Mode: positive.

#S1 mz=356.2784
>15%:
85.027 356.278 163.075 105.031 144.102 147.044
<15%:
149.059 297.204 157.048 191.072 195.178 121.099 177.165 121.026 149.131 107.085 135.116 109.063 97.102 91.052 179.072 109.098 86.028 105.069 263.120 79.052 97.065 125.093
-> Tentative composition C20H38NO4+. This scan alone may not settle the call. Confidence 0.82. Eluted at 5.6 min.
Peaks: 356.278 = precursor; 297.204 = C17H29O4+; 177.165 = C13H21+; 163.075 = C10H11O2+; 157.048 = C7H9O4+; 149.131 = C11H17+; 149.059 = C9H9O2+; 147.044 = C9H7O2+; 144.102 = C7H14NO2+; 135.116 = C10H15+; 121.026 = C7H5O2+; 109.063 = C7H9O+; 107.085 = C8H11+; 105.069 = C8H9+; 97.102 = C7H13+; 85.027 = C4H5O2+; 79.052 = C6H7+

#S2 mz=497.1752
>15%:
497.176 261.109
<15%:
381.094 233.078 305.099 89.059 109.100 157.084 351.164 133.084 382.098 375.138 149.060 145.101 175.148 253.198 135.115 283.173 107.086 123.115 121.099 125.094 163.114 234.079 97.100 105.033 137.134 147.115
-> Likely formula C25H30O9 ([M+Na]+, ion C25H30NaO9+). Likely class: Benzene and substituted derivatives. Confidence 0.88. Eluted at 5.7 min.
Peaks: 497.176 = precursor; 381.094 = C19H18NaO7+; 375.138 = C18H24NaO7+; 261.109 = C13H18NaO4+; 253.198 = C19H25+; 175.148 = C13H19+; 157.084 = C6H14NaO3+; 149.060 = C9H9O2+; 145.101 = C11H13+; 137.134 = C10H17+; 125.094 = C6H14NaO+; 107.086 = C8H11+; 97.100 = C7H13+; 89.059 = C4H9O2+

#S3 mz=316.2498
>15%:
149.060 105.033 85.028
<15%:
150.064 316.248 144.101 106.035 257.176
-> Tentative composition C17H34NO4+. Confidence 0.69. Eluted at 5.0 min.
Peaks: 316.248 = precursor; 149.060 = C9H9O2+; 105.033 = C7H5O+; 85.028 = C4H5O2+

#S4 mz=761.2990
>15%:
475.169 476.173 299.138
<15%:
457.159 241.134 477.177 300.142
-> [M+H]+ of C39H44N4O12; a weak lead is C=CC1=C(C)C(=Cc2[nH]c(Cc3[nH]c(C=C4NC(=O)C(C)=C4C=C)c(C)c3CCC(=O)O)c(CCC(=O)OC3C(O)OC(C(=O)O)C(O)C3O)c2C)NC1=O or something close to it. Likely class: Tetrapyrroles and derivatives. Confidence 0.52. Eluted at 5.5 min.
Candidates for C39H44N4O12 [M+H]+, with the chance of each: Bilirubin glucuronide, C=CC1=C(C)C(=Cc2[nH]c(Cc3[nH]c(C=C4NC(=O)C(C)=C4C=C)c(C)c3CCC(=O)O)c(CCC(=O)OC3OC(C(=O)O)C(O)C(O)C3O)c2C)NC1=O, p=0.22; mono(glucosyluronic acid)bilirubin, C=CC1=C(C)C(=Cc2[nH]c(Cc3[nH]c(C=C4NC(=O)C(C)=C4C=C)c(C)c3CCC(=O)OC3OC(C(=O)O)C(O)C(O)C3O)c(CCC(=O)O)c2C)NC1=O, p=0.13; C=CC1=C(C)C(=Cc2[nH]c(Cc3[nH]c(C=C4NC(=O)C(C)=C4C=C)c(C)c3CCC(=O)O)c(CCC(=O)OC3C(O)OC(C(=O)O)C(O)C3O)c2C)NC1=O, p=0.12; C=CC1=C(C)C(=Cc2[nH]c(Cc3[nH]c(C=C4NC(=O)C(C)=C4C=C)c(C)c3CCC(=O)OC3C(O)C(O)OC(C(=O)O)C3O)c(CCC(=O)O)c2C)NC1=O, p=0.04; C=CC1=C(C)C(=Cc2[nH]c(Cc3[nH]c(C=C4NC(=O)C(C)=C4C=C)c(C)c3CCC(=O)O)c(CCC(=O)OC3C(O)C(O)OC(C(=O)O)C3O)c2C)NC1=O, p=0.03; not listed, p=0.46
Peaks: 299.138 = C17H19N2O3+; 241.134 = C15H17N2O+

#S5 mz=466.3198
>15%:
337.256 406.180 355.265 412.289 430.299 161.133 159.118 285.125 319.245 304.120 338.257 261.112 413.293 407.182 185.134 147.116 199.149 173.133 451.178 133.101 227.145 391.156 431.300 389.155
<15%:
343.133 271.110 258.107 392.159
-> [M+H]+ of C26H43NO6; best candidate, uncertain: glycohyocholic acid, CC(CCC(=O)NCC(=O)O)C1CCC2C3C(O)C(O)C4CC(O)CCC4(C)C3CCC12C. Likely class: Steroids and steroid derivatives. This scan alone may not settle the call. Confidence 0.51. Eluted at 4.6 min.
Candidates for C26H43NO6 [M+H]+, with the chance of each: glycohyocholic acid, CC(CCC(=O)NCC(=O)O)C1CCC2C3C(O)C(O)C4CC(O)CCC4(C)C3CCC12C, p=0.51; CC(CCC(=O)NCC(=O)O)C1CCC2C3(O)CCC4CC(O)CCC4(C)C3CC(O)C12C, p=0.06; CC(CCC(=O)NCC(=O)O)C1CCC2C3CC(O)C4(O)CC(O)CCC4(C)C3CCC12C, p=0.05; not listed, p=0.38
Peaks: 430.299 = C26H40NO4+; 412.289 = C26H38NO3+; 355.265 = C24H35O2+; 227.145 = C16H19O+; 199.149 = C15H19+; 185.134 = C14H17+; 173.133 = C13H17+; 161.133 = C12H17+; 159.118 = C12H15+; 147.116 = C11H15+; 133.101 = C10H13+

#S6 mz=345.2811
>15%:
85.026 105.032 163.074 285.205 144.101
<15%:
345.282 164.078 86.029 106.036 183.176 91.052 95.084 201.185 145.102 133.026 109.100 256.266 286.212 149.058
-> Tentative composition C19H38NO4+. What was isolated is the M+1 isotope of that ion. Confidence 0.55. Eluted at 5.7 min.

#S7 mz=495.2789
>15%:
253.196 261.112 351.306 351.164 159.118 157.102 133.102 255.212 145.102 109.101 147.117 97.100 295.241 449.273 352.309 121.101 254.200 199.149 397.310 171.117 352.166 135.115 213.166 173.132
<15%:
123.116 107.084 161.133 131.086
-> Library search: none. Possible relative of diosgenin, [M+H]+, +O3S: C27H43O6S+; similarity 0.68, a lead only. Ranked ion formulas (unconfirmed): C27H43O6S+ (100% of fragment height). Mass differences fit CH2O2 to 449.273. Low-mass fragments fit 97.100 C7H13+. Eluted at 4.9 min.

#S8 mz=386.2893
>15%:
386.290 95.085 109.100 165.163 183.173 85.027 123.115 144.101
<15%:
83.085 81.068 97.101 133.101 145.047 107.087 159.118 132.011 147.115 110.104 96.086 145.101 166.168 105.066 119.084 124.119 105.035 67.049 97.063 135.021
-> Likely the lipid CAR 14:1;O (C21H39NO5, [M+H]+). This scan alone may not settle the call. Confidence 0.73. Eluted at 5.5 min.
Peaks: 386.290 = precursor; 183.173 = C12H23O+; 165.163 = C12H21+; 159.118 = C12H15+; 147.115 = C11H15+; 145.101 = C11H13+; 144.101 = C7H14NO2+; 133.101 = C10H13+; 123.115 = C9H15+; 119.084 = C9H11+; 109.100 = C8H13+; 107.087 = C8H11+; 105.035 = C7H5O+; 97.101 = C7H13+; 97.063 = C6H9O+; 95.085 = C7H11+; 85.027 = C4H5O2+; 83.085 = C6H11+; 81.068 = C6H9+

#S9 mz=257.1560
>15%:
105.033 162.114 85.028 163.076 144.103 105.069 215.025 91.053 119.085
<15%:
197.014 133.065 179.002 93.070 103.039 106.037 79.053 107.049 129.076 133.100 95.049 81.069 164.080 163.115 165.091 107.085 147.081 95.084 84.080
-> Composition C17H21O2+; not identified further. This scan alone may not settle the call. Confidence 0.96. Eluted at 4.7 min.
Peaks: 165.091 = C10H13O2+; 163.076 = C10H11O2+; 147.081 = C10H11O+; 133.100 = C10H13+; 133.065 = C9H9O+; 119.085 = C9H11+; 107.085 = C8H11+; 107.049 = C7H7O+; 105.069 = C8H9+; 105.033 = C7H5O+; 95.084 = C7H11+; 95.049 = C6H7O+; 93.070 = C7H9+; 91.053 = C7H7+; 85.028 = C4H5O2+; 81.069 = C6H9+; 79.053 = C6H7+

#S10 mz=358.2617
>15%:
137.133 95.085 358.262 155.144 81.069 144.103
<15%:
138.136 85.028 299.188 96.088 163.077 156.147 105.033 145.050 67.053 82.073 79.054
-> Likely formula C19H35NO5 ([M+H]+, ion C19H36NO5+). Confidence 0.79. Eluted at 4.7 min.
Peaks: 358.262 = precursor; 299.188 = C16H27O5+; 163.077 = C10H11O2+; 155.144 = C10H19O+; 145.050 = C6H9O4+; 144.103 = C7H14NO2+; 137.133 = C10H17+; 105.033 = C7H5O+; 95.085 = C7H11+; 85.028 = C4H5O2+; 81.069 = C6H9+

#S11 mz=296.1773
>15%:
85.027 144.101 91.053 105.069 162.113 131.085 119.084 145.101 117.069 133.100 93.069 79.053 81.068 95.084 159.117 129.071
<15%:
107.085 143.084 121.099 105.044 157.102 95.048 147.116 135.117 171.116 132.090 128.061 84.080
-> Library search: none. Formula: undetermined. Low-mass fragments fit 84.080 C5H10N+. Eluted at 5.4 min.

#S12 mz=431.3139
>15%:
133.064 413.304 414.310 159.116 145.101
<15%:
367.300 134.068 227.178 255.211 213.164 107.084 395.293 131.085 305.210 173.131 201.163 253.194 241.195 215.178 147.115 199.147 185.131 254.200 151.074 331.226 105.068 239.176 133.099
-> Tentative composition C27H43O4+. This scan alone may not settle the call. Confidence 0.85. Eluted at 5.5 min.
Peaks: 413.304 = C27H41O3+; 395.293 = C27H39O2+; 367.300 = C26H39O+; 331.226 = C21H31O3+; 305.210 = C19H29O3+; 255.211 = C19H27+; 253.194 = C19H25+; 241.195 = C18H25+; 227.178 = C17H23+; 215.178 = C16H23+; 213.164 = C16H21+; 201.163 = C15H21+; 199.147 = C15H19+; 185.131 = C14H17+; 173.131 = C13H17+; 159.116 = C12H15+; 151.074 = C9H11O2+; 147.115 = C11H15+; 145.101 = C11H13+; 133.064 = C9H9O+; 131.085 = C10H11+; 107.084 = C8H11+; 105.068 = C8H9+

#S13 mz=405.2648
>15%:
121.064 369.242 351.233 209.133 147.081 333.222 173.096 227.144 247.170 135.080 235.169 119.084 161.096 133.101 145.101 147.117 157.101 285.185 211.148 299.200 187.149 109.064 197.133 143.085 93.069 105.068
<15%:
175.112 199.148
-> Likely formula C24H36O5 ([M+H]+, ion C24H37O5+). Likely class: Steroids and steroid derivatives. This scan alone may not settle the call. Confidence 0.92. Eluted at 5.0 min.
Candidates for C24H36O5 [M+H]+, with the chance of each: CC(CCC(=O)O)C1CCC2C3CCC4=CC(=O)CC(O)C4(C)C3CC(O)C12C, p=0.04; 6beta,12alpha-Dihydroxy-3-oxochol-4-en-24-oic Acid, CC(CCC(=O)O)C1CCC2C3CC(O)C4=CC(=O)CCC4(C)C3CC(O)C12C, p=0.04; CC(CCC(=O)O)C1CCC2C3C(O)CC4CC(=O)C=CC4(C)C3CC(O)C12C (in silico), p=0.03; not listed, p=0.89
Peaks: 369.242 = C24H33O3+; 351.233 = C24H31O2+; 333.222 = C24H29O+; 299.200 = C20H27O2+; 285.185 = C19H25O2+; 247.170 = C16H23O2+; 235.169 = C15H23O2+; 227.144 = C16H19O+; 211.148 = C16H19+; 209.133 = C16H17+; 199.148 = C15H19+; 197.133 = C15H17+; 187.149 = C14H19+; 175.112 = C12H15O+; 173.096 = C12H13O+; 161.096 = C11H13O+; 157.101 = C12H13+; 147.117 = C11H15+; 147.081 = C10H11O+; 145.101 = C11H13+; 143.085 = C11H11+; 135.080 = C9H11O+; 133.101 = C10H13+; 121.064 = C8H9O+; 119.084 = C9H11+; 109.064 = C7H9O+; 105.068 = C8H9+; 93.069 = C7H9+

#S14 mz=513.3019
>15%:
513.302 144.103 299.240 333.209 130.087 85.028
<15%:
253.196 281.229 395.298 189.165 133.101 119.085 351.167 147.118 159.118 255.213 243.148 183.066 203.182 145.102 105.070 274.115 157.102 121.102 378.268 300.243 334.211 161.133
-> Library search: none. Ranked ion formulas (unconfirmed): C26H45N2O6S+ (100% of fragment height). Eluted at 4.7 min.

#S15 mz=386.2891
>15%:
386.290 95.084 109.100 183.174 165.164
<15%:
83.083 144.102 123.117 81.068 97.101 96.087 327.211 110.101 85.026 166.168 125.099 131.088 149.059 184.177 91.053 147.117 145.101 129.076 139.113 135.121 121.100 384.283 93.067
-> Likely formula C21H39NO5 ([M+H]+, ion C21H40NO5+). Confidence 0.83. Eluted at 5.5 min.
Peaks: 183.174 = C12H23O+; 165.164 = C12H21+; 149.059 = C9H9O2+; 147.117 = C11H15+; 145.101 = C11H13+; 144.102 = C7H14NO2+; 139.113 = C9H15O+; 123.117 = C9H15+; 121.100 = C9H13+; 109.100 = C8H13+; 97.101 = C7H13+; 95.084 = C7H11+; 91.053 = C7H7+; 81.068 = C6H9+

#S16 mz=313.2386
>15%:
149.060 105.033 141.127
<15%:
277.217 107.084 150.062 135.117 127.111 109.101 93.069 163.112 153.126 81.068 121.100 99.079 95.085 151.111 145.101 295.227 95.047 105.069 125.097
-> Composition C18H33O4+; not identified further. This scan alone may not settle the call. Confidence 0.96. Eluted at 5.1 min.
Peaks: 277.217 = C18H29O2+; 149.060 = C9H9O2+; 141.127 = C9H17O+; 135.117 = C10H15+; 127.111 = C8H15O+; 109.101 = C8H13+; 107.084 = C8H11+; 105.033 = C7H5O+

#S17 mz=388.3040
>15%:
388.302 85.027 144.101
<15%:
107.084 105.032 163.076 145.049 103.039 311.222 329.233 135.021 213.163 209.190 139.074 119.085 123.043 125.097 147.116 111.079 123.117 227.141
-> A weak lead: CAR 14:0;O, C21H41NO5, [M+H]+. This scan alone may not settle the call. Confidence 0.56. Eluted at 5.7 min.
Peaks: 388.302 = precursor; 329.233 = C18H33O5+; 311.222 = C18H31O4+; 213.163 = C16H21+; 209.190 = C14H25O+; 163.076 = C10H11O2+; 147.116 = C11H15+; 145.049 = C6H9O4+; 144.101 = C7H14NO2+; 139.074 = C8H11O2+; 125.097 = C8H13O+; 123.117 = C9H15+; 123.043 = C7H7O2+; 119.085 = C9H11+; 111.079 = C7H11O+; 107.084 = C8H11+; 105.032 = C7H5O+; 103.039 = C4H7O3+; 85.027 = C4H5O2+

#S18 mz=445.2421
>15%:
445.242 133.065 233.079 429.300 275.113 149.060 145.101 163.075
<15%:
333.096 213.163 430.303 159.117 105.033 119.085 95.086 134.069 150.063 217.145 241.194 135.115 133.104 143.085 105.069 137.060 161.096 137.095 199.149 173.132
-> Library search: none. Formula: undetermined. Low-mass fragments fit 95.086 C7H11+. Eluted at 5.1 min.

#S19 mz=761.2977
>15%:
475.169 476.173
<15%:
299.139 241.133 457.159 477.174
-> [M+H]+ of C39H44N4O12; a weak lead is C=CC1=C(C)C(=Cc2[nH]c(Cc3[nH]c(C=C4NC(=O)C(C)=C4C=C)c(C)c3CCC(=O)O)c(CCC(=O)OC3C(O)OC(C(=O)O)C(O)C3O)c2C)NC1=O or something close to it. Likely class: Tetrapyrroles and derivatives. Confidence 0.52. Eluted at 5.6 min.
Candidates for C39H44N4O12 [M+H]+, with the chance of each: Bilirubin glucuronide, C=CC1=C(C)C(=Cc2[nH]c(Cc3[nH]c(C=C4NC(=O)C(C)=C4C=C)c(C)c3CCC(=O)O)c(CCC(=O)OC3OC(C(=O)O)C(O)C(O)C3O)c2C)NC1=O, p=0.22; mono(glucosyluronic acid)bilirubin, C=CC1=C(C)C(=Cc2[nH]c(Cc3[nH]c(C=C4NC(=O)C(C)=C4C=C)c(C)c3CCC(=O)OC3OC(C(=O)O)C(O)C(O)C3O)c(CCC(=O)O)c2C)NC1=O, p=0.13; C=CC1=C(C)C(=Cc2[nH]c(Cc3[nH]c(C=C4NC(=O)C(C)=C4C=C)c(C)c3CCC(=O)O)c(CCC(=O)OC3C(O)OC(C(=O)O)C(O)C3O)c2C)NC1=O, p=0.12; C=CC1=C(C)C(=Cc2[nH]c(Cc3[nH]c(C=C4NC(=O)C(C)=C4C=C)c(C)c3CCC(=O)OC3C(O)C(O)OC(C(=O)O)C3O)c(CCC(=O)O)c2C)NC1=O, p=0.04; C=CC1=C(C)C(=Cc2[nH]c(Cc3[nH]c(C=C4NC(=O)C(C)=C4C=C)c(C)c3CCC(=O)O)c(CCC(=O)OC3C(O)C(O)OC(C(=O)O)C3O)c2C)NC1=O, p=0.03; not listed, p=0.46
Peaks: 299.139 = C17H19N2O3+; 241.133 = C15H17N2O+

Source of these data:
Sample origin: Homo sapiens
Instrument: maXis
Preparation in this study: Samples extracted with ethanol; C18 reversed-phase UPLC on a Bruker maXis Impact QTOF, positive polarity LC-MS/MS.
Method: C18 RP-UPLC maXis Impact positive mode
Material: feces
Clinical group: healthy late preterm infant
